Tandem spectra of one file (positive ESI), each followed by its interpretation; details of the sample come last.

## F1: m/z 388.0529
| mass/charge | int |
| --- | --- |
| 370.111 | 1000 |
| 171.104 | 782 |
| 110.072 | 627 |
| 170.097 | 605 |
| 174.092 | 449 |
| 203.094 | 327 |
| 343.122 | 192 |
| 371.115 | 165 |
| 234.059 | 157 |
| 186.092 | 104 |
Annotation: By mass alone: 110.072 C5H8N3+. No formula scored well. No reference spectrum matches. Observed at 25.3 min.

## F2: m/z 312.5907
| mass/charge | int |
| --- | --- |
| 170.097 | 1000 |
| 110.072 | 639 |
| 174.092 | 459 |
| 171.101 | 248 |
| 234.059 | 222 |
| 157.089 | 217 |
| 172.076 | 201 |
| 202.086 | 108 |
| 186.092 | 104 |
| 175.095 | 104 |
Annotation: By mass alone: 110.072 C5H8N3+. No formula scored well. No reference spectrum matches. Observed at 25.3 min.

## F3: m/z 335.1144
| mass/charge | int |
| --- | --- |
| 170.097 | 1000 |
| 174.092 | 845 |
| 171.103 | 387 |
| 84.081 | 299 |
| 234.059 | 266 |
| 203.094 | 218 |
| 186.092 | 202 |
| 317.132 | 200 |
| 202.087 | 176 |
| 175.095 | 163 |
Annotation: By mass alone: 84.081 C5H10N+. No formula scored well. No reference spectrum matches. Observed at 25.3 min.

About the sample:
Source given for the study: environmental samples
Method: amino acid targeted analysis
Material: fracking fluid
Project: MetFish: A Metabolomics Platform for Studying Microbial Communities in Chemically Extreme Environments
